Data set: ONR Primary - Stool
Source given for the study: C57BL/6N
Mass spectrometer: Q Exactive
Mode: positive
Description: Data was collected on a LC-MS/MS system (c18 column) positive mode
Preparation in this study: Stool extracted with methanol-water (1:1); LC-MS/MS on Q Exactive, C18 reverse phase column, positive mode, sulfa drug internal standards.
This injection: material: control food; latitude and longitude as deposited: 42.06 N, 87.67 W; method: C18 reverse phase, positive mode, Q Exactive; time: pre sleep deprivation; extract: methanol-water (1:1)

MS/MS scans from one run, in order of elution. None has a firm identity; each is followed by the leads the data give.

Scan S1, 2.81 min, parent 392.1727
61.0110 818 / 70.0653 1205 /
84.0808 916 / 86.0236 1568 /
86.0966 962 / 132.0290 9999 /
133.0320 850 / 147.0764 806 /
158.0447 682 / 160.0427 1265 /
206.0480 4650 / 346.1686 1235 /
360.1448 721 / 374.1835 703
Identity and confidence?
Tentative composition C17H30NO7S+.
Peaks:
m/z 61.0110 C2H5S+
m/z 70.0653 C4H8N+
m/z 84.0808 C5H10N+
m/z 86.0236 C3H4NO2+
m/z 86.0966 C5H12N+
m/z 132.0290 C4H6NO4+
m/z 158.0447 C6H8NO4+
m/z 160.0427 C6H10NO2S+
m/z 206.0480 C7H12NO4S+
m/z 346.1686 C16H28NO5S+ loss of CH2O2

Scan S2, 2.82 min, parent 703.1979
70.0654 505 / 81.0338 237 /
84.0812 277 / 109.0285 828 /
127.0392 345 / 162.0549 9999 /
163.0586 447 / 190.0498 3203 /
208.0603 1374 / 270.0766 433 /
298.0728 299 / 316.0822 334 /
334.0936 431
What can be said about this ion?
By mass alone: 109.0285 C6H5O2+, 70.0654 C4H8N+. Candidate ion formulas, none certain: C32H35N2O16+ (93% of fragment height).

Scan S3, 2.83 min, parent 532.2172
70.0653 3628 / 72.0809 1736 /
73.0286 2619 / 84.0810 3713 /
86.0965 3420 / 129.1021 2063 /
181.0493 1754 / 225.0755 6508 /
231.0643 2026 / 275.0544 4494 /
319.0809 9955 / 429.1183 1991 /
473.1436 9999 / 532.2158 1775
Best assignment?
Tentative composition C27H34NO10+.
Peaks:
m/z 70.0653 C4H8N+
m/z 72.0809 C4H10N+
m/z 73.0286 C3H5O2+
m/z 84.0810 C5H10N+
m/z 86.0965 C5H12N+
m/z 181.0493 C9H9O4+
m/z 225.0755 C11H13O5+
m/z 231.0643 C13H11O4+
m/z 275.0544 C14H11O6+
m/z 319.0809 C16H15O7+
m/z 429.1183 C22H21O9+
m/z 473.1436 C24H25O10+ loss of C3H9N
m/z 532.2158 C27H34NO10+ (precursor)

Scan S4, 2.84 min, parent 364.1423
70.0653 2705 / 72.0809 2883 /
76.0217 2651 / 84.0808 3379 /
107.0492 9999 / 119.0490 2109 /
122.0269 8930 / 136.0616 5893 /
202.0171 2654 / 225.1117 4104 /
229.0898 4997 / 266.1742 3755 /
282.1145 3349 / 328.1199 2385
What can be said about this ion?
Likely formula C15H25NO7S ([M+H]+, ion C15H26NO7S+). This scan alone may not settle the call.
Peaks:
m/z 70.0653 C4H8N+
m/z 72.0809 C4H10N+
m/z 76.0217 C2H6NS+
m/z 84.0808 C5H10N+
m/z 107.0492 C7H7O+
m/z 119.0490 C8H7O+
m/z 122.0269 C3H8NO2S+
m/z 202.0171 C7H8NO4S+
m/z 225.1117 C12H17O4+
m/z 229.0898 C11H17O3S+
m/z 266.1742 C15H24NO3+ loss of H2O4S
m/z 282.1145 C14H20NO3S+ loss of CH6O4
m/z 328.1199 C15H22NO5S+ loss of 2 H2O

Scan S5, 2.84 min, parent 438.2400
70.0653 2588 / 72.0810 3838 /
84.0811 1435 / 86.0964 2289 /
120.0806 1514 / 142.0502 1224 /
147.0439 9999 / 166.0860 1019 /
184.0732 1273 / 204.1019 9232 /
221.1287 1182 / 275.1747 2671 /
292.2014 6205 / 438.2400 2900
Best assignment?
[M+H]+ of C25H31N3O4; best candidate, uncertain: Dicoumaroyl Spermidine, O=C(C=Cc1ccc(O)cc1)NCCCCNCCCNC(=O)C=Cc1ccc(O)cc1.
Peaks:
m/z 70.0653 C4H8N+
m/z 72.0810 C4H10N+
m/z 84.0811 C5H10N+
m/z 86.0964 C5H12N+
m/z 120.0806 C8H10N+
m/z 142.0502 C6H8NO3+
m/z 147.0439 C9H7O2+
m/z 166.0860 C9H12NO2+
m/z 184.0732 C9H12O4+•
m/z 204.1019 C12H14NO2+
m/z 221.1287 C12H17N2O2+
m/z 275.1747 C16H23N2O2+
m/z 292.2014 C16H26N3O2+
m/z 438.2400 C25H32N3O4+ (precursor)
Structure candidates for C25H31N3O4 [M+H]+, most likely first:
Dicoumaroyl Spermidine, O=C(C=Cc1ccc(O)cc1)NCCCCNCCCNC(=O)C=Cc1ccc(O)cc1: 51%
O=C1CC(c2ccc(O)cc2)NCCCN(C(=O)C=Cc2ccc(O)cc2)CCCCN1: 9%
O=C1CC(c2ccc(O)cc2)NCCCCN(C(=O)C=Cc2ccc(O)cc2)CCCN1 (in silico): 3%
none of these: 37%

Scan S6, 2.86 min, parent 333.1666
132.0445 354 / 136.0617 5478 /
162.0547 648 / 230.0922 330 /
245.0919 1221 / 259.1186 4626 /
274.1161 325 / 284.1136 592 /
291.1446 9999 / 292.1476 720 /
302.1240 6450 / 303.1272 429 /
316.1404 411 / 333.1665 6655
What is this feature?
Tentative composition C15H21N6O3+. This scan alone may not settle the call.
Peaks:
m/z 136.0617 C5H6N5+
m/z 162.0547 C9H8NO2+
m/z 245.0919 C13H13N2O3+ loss of C2H8N4
m/z 259.1186 C13H15N4O2+ loss of C2H6N2O
m/z 284.1136 C14H14N5O2+ loss of CH7NO
m/z 291.1446 C14H19N4O3+ loss of CH2N2
m/z 302.1240 C14H16N5O3+ loss of CH5N
m/z 316.1404 C15H18N5O3+ loss of NH3
m/z 333.1665 C15H21N6O3+ (precursor)

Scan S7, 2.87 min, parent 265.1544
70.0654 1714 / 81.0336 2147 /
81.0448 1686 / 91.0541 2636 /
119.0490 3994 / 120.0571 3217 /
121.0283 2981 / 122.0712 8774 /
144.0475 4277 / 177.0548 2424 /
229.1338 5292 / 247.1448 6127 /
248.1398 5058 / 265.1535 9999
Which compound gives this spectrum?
Ion formula C14H21N2O3+; adduct and structure open.
Peaks:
m/z 70.0654 C4H8N+
m/z 81.0336 C5H5O+
m/z 81.0448 C4H5N2+
m/z 91.0541 C7H7+
m/z 119.0490 C8H7O+
m/z 120.0571 C8H8O+•
m/z 121.0283 C7H5O2+
m/z 177.0548 C10H9O3+ loss of C4H12N2
m/z 229.1338 C14H17N2O+ loss of 2 H2O
m/z 247.1448 C14H19N2O2+ loss of H2O
m/z 265.1535 C14H21N2O3+ (precursor)

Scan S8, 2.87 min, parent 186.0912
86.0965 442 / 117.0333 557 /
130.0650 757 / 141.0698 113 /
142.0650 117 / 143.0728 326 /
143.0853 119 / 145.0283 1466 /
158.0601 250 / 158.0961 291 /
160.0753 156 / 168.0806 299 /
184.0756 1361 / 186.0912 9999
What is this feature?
Neutral losses: H2O to 168.0806, CO to 158.0961, C2H4 to 158.0601. By mass alone: 158.0961 C11H12N+, 143.0853 C11H11+, 142.0650 C10H8N+, 141.0698 C11H9+, 130.0650 C9H8N+. Possible markers: 130.0650 (indole methylene).
